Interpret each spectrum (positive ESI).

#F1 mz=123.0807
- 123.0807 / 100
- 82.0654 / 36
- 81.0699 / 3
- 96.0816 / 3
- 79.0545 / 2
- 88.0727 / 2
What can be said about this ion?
Tentative composition C8H11O+. Retention 2.7 min.

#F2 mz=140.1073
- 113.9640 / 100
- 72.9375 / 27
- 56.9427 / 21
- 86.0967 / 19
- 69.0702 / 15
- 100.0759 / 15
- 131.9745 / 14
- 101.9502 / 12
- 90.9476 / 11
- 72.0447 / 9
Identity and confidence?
Tentative composition C8H14NO+. Some main peaks are unassigned, so the spectrum may be mixed. Retention 2.7 min.

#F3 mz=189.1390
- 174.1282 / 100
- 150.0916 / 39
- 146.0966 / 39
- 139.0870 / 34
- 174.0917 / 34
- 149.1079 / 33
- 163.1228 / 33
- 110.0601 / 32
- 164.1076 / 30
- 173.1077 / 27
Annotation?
Tentative composition C12H17N2+. Retention 2.7 min.

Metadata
Sample origin: Homo sapiens
MS platform: Q Exactive
Treatment: hydrogen peroxide bleaching
Method: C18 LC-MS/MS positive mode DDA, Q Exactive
Material: tooth crown (enamel and dentin)
Project: phase 3 300 human teeth samples
Keywords: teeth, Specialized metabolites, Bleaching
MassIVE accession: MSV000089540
